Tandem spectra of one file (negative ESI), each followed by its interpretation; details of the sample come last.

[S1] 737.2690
VS (60-100%) | 59.013 / 160.016 / 175.039 [C10H7O3-] / 693.276 [C34H45O15- loss of CO2]
S (25-60%) | 136.016 [C7H4O3-•] / 193.050 [C10H9O4-] / 223.133 [C13H19O3-] / 379.103 [C18H19O9-] / 443.156 [C20H27O11-]
M (5-25%) | 71.012 / 101.023 / 132.021 / 134.036 / 151.039 [C8H7O3-] / 161.096 [C11H13O-] / 187.112 [C13H15O-] / 205.123 [C13H17O2-] / 207.102 [C12H15O3-] / 249.113 [C14H17O4-] / 267.124 [C14H19O5-] / 269.104 [C13H17O6-] / 694.282
-> Best ion formula, uncertain: C35H45O17-. Energy setting: 27.5.

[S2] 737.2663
VS (60-100%) | 59.013
S (25-60%) | 223.133 [C13H19O3-] / 443.156 [C20H27O11-] / 693.276 [C34H45O15- loss of CO2]
M (5-25%) | 71.013 / 73.028 / 87.007 / 101.023 / 107.049 / 161.096 [C11H13O-] / 161.132 / 163.112 [C11H15O-] / 187.112 [C13H15O-] / 189.091 [C12H13O2-] / 193.050 [C10H9O4-] / 205.123 [C13H17O2-] / 207.102 [C12H15O3-] / 249.113 [C14H17O4-] / 267.124 [C14H19O5-] / 269.103 [C13H17O6-] / 401.144 / 694.280
-> Best ion formula, uncertain: C35H45O17-. Energy setting: 27.5.

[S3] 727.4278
VS (60-100%) | 171.102 [C9H15O3-] / 727.427 [precursor]
S (25-60%) | 59.013 / 169.123 [C10H17O2-] / 277.217 [C18H29O2-]
W (0-5%) | 71.013 / 87.007 / 89.023 / 101.023 / 113.023 / 127.112 / 151.112 [C10H15O-] / 172.105 / 213.112 [C11H17O4-] / 231.123 / 253.092 [C9H17O8-] / 278.222 / 407.191 / 449.201 / 467.213 / 709.417 [C38H61O12- loss of H2O]
-> Ion C38H63O13-, likely [M-H]- of C38H64O13; structure open. Energy setting: 27.5.

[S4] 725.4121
VS (60-100%) | 681.422 [C37H61O11- loss of CO2]
S (25-60%) | 59.013
M (5-25%) | 71.013 / 621.404 / 639.411 [C35H59O10- loss of C3H2O3] / 682.427
W (0-5%) | 61.987 / 69.988 / 73.028 / 85.028 / 87.007 / 101.023 / 113.023 / 147.044 / 197.118 / 583.384
-> Ion C38H61O13-, likely [M-H]- of C38H62O13; structure open. Energy setting: 27.5.

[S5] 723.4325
VS (60-100%) | 183.138 [C11H19O2-] / 277.217 [C18H29O2-] / 723.432 [precursor]
M (5-25%) | 59.012 / 165.128 [C11H17O-] / 209.118 [C12H17O3-] / 253.092 [C9H17O8-] / 278.220
W (0-5%) | 71.013 / 89.023 / 101.023 / 113.023 / 184.142 / 227.129 [C12H19O4-] / 235.082 / 463.218
-> Best ion formula, uncertain: C39H63O12-. Energy setting: 27.5.

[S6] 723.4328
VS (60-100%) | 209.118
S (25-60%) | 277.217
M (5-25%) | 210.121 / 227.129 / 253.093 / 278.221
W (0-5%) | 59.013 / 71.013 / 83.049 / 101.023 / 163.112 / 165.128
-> Tentative formulas, best first: C40H59N4O8- (score 0.08, explains 94%). Energy setting: 27.5.

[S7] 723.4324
VS (60-100%) | 183.138 [C11H19O2-]
S (25-60%) | 277.217 [C18H29O2-] / 723.432 [precursor]
M (5-25%) | 59.013 / 184.142 / 227.128 [C12H19O4-] / 463.218 [C21H35O11-]
W (0-5%) | 71.013 / 89.023 / 101.023 / 165.128 [C11H17O-] / 209.118 / 235.081 / 253.093 [C9H17O8-] / 278.221 / 445.208
-> Best ion formula, uncertain: C39H63O12-. Energy setting: 27.5.

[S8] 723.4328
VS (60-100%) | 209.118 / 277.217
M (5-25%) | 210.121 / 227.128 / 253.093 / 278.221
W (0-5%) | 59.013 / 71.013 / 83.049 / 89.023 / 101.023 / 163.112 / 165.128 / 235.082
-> Tentative formulas, best first: C40H59N4O8- (score 0.09, explains 94%). Energy setting: 27.5.

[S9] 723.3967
VS (60-100%) | 163.076 [C10H11O2-] / 475.343 [C29H47O5-]
S (25-60%) | 59.013
M (5-25%) | 164.079 / 476.347
W (0-5%) | 57.033 / 61.987 / 71.012 / 135.080 / 150.068 / 619.382
-> Best ion formula, uncertain: C38H59O13-. Energy setting: 27.5.

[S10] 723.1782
VS (60-100%) | 159.044 [C10H7O2-] / 297.113 [C18H17O4-] / 723.177 [precursor]
S (25-60%) | 161.060 [C10H9O2-] / 173.060 [C11H9O2-] / 267.067 [C16H11O4-] / 282.090 [C17H14O4-•] / 307.062 / 308.068 [C18H12O5-•] / 323.091 [C19H15O5-] / 341.104 [C19H17O6-]
M (5-25%) | 160.052 / 191.055 [C7H11O6-] / 241.049 / 279.066 [C17H11O4-] / 280.073 [C17H12O4-•] / 281.082 [C17H13O4-] / 367.081 [C20H15O7-] / 393.061 [C21H13O8-] / 413.124 [C22H21O8-] / 457.112 / 483.092 [C24H19O11-]
-> Best ion formula, uncertain: C32H35O19-. Energy setting: 27.5.

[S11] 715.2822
VS (60-100%) | 715.282 [precursor]
S (25-60%) | 297.150 [C19H21O3-] / 341.175 [C21H25O4-] / 697.272 [C33H45O16- loss of H2O]
M (5-25%) | 59.012 / 61.987 / 71.013 / 87.008 / 147.044 [C9H7O2-] / 159.044 [C10H7O2-] / 172.052 [C11H8O2-•] / 173.060 [C11H9O2-] / 187.039 [C11H7O3-] / 187.076 [C12H11O2-] / 197.060 [C13H9O2-] / 201.055 [C12H9O3-] / 216.079 [C13H12O3-•] / 315.161 [C19H23O4-] / 323.165 [C21H23O3-] / 595.276 [C30H43O12- loss of C3H4O5] / 639.266 [C31H43O14- loss of C2H4O3] / 683.256 [C32H43O16- loss of CH4O]
-> Best ion formula, uncertain: C33H47O17-. Energy setting: 27.5.

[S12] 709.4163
VS (60-100%) | 59.013 / 163.076 [C10H11O2-]
S (25-60%) | 461.363 [C29H49O4-]
M (5-25%) | 61.987 / 71.012 / 183.138 [C11H19O2-] / 197.117 [C11H17O3-] / 211.133 [C12H19O3-] / 462.366
W (0-5%) | 87.007 / 101.023 / 164.079 / 171.102 / 199.096 / 209.118 / 211.197 / 279.235 / 293.212
-> Ion formula C38H61O12-; adduct and structure open. Energy setting: 27.5.

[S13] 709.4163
VS (60-100%) | 59.013 / 163.076 [C10H11O2-]
S (25-60%) | 461.363 [C29H49O4-]
M (5-25%) | 61.987 / 71.012 / 183.138 [C11H19O2-] / 197.117 [C11H17O3-] / 211.133 [C12H19O3-] / 462.366
W (0-5%) | 87.007 / 101.023 / 164.079 / 171.102 / 199.096 / 209.118 / 211.197 / 279.235 / 293.212
-> Ion formula C38H61O12-; adduct and structure open. Energy setting: 27.5.

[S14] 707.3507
VS (60-100%) | 197.118 [C11H17O3-] / 309.207 [C18H29O4-]
S (25-60%) | 59.013 / 71.013 / 415.146 [C15H27O13-]
M (5-25%) | 85.028 / 87.008 / 89.023 / 101.023 / 111.080 / 113.023 / 134.036 / 163.039 [C9H7O3-] / 193.050 [C10H9O4-] / 211.133 [C12H19O3-] / 252.043 / 267.066 [C16H11O4-] / 291.197 [C18H27O3-] / 297.040 [C16H9O6-] / 310.211 / 327.087 [C18H15O6-] / 397.135 [C15H25O12-]
-> Best ion formula, uncertain: C33H55O16-. Energy setting: 27.5.

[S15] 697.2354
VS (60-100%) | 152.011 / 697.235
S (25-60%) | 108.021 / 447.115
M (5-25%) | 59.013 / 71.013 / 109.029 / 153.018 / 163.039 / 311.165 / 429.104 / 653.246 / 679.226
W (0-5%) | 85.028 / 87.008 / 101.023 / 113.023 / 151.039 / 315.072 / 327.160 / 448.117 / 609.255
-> Small ions: 108.021 C4H2N3O-. Tentative formulas, best first: C33H37N4O13- (score 0.21, explains 96%). Energy setting: 27.5.

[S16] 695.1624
VS (60-100%) | 191.055 [C7H11O6-] / 477.120 [C26H21O9-] / 695.162 [precursor]
S (25-60%) | 85.028 / 135.044 [C8H7O2-] / 193.050 [C10H9O4-] / 241.050 [C14H9O4-] / 342.074 [C18H14O7-•] / 503.098 [C27H19O10- loss of C7H12O6]
M (5-25%) | 59.013 / 87.007 / 93.033 / 134.037 [C8H6O2-•] / 137.023 / 152.010 / 175.039 [C10H7O3-] / 256.037 [C14H8O5-•] / 343.082 [C18H15O7-] / 447.064 / 478.124 / 521.109 [C27H21O11- loss of C7H10O5] / 677.155
-> Ion C34H31O16-, likely [M-H]- of C34H32O16; structure open. Energy setting: 27.5.

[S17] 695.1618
VS (60-100%) | 477.119 [C26H21O9-] / 695.161 [precursor]
S (25-60%) | 241.050 [C14H9O4-] / 342.075 [C18H14O7-•] / 677.151 [C34H29O15- loss of H2O]
M (5-25%) | 75.008 / 93.033 / 135.044 [C8H7O2-] / 161.023 [C9H5O3-] / 191.055 [C7H11O6-] / 227.035 [C13H7O4-] / 256.037 [C14H8O5-•] / 257.044 / 312.028 / 313.035 [C16H9O7-] / 343.082 [C18H15O7-] / 411.050 / 447.064 / 478.124 / 503.099 [C27H19O10- loss of C7H12O6] / 521.110 [C27H21O11- loss of C7H10O5] / 678.155
-> Ion C34H31O16-, likely [M-H]- of C34H32O16; structure open. Energy setting: 27.5.

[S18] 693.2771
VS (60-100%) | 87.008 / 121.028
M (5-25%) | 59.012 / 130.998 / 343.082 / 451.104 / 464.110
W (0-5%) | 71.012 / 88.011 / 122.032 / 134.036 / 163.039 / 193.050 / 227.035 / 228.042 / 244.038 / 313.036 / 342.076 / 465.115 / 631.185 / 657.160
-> Tentative formulas, best first: C35H41N4O11- (score 0.10, explains 89%). Energy setting: 27.5.

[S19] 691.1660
VS (60-100%) | 673.156 [C35H29O14- loss of H2O]
S (25-60%) | 87.008 / 299.020 / 559.160 [C31H27O10- loss of C4H4O5] / 691.165 [precursor]
M (5-25%) | 59.012 / 134.036 / 193.050 [C10H9O4-] / 209.118 [C12H17O3-] / 215.070 [C13H11O3-] / 217.086 / 243.030 [C13H7O5-] / 271.025 / 300.027 [C15H8O7-•] / 313.035 [C16H9O7-] / 342.074 [C18H14O7-•] / 343.082 [C18H15O7-] / 541.148 [C31H25O9- loss of C4H6O6] / 560.162 / 594.124 / 603.187 [C33H31O11- loss of C2O4] / 674.161
-> Best ion formula, uncertain: C35H31O15-. Energy setting: 27.5.

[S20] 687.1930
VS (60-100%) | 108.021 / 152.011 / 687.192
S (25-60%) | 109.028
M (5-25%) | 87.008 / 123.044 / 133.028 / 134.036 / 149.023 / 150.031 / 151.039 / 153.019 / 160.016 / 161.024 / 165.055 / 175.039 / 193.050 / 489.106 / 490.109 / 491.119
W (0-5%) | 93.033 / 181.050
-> Small ions: 108.021 C4H2N3O-. Energy setting: 27.5.

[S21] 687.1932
VS (60-100%) | 108.021 / 152.011 [C7H4O4-•] / 687.191 [precursor]
S (25-60%) | 109.029 [C6H5O2-] / 150.031 [C8H6O3-•]
M (5-25%) | 87.008 / 123.045 [C7H7O2-] / 133.029 [C8H5O2-] / 134.036 [C8H6O2-•] / 149.024 [C8H5O3-] / 151.040 [C8H7O3-] / 153.019 [C7H5O4-] / 160.016 / 161.024 [C9H5O3-] / 165.055 [C9H9O3-] / 175.039 [C10H7O3-] / 181.050 [C9H9O4-] / 193.050 [C10H9O4-] / 489.105 [C23H21O12- loss of C10H14O4] / 490.112 [C23H22O12-•] / 491.119 [C23H23O12- loss of C10H12O4]
W (0-5%) | 121.029 [C7H5O2-]
-> Ion C33H35O16-, likely [M-H]- of C33H36O16; structure open. Energy setting: 27.5.

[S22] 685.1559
VS (60-100%) | 685.156 [precursor]
S (25-60%) | 313.035 [C16H9O7-] / 343.082 [C18H15O7-]
M (5-25%) | 270.017 / 285.041 [C15H9O6-] / 314.038 / 328.058 [C17H12O7-•] / 419.040
W (0-5%) | 226.026 / 242.022 / 283.025 / 297.040 / 298.013 / 299.055 [C16H11O6-] / 312.027 / 327.051 [C17H11O7-] / 329.062 / 344.086 / 391.045 / 449.090 / 655.108 [C34H23O14- loss of C2H6] / 670.134
-> Ion C36H29O14-, likely [M-H]- of C36H30O14; structure open. Energy setting: 27.5.
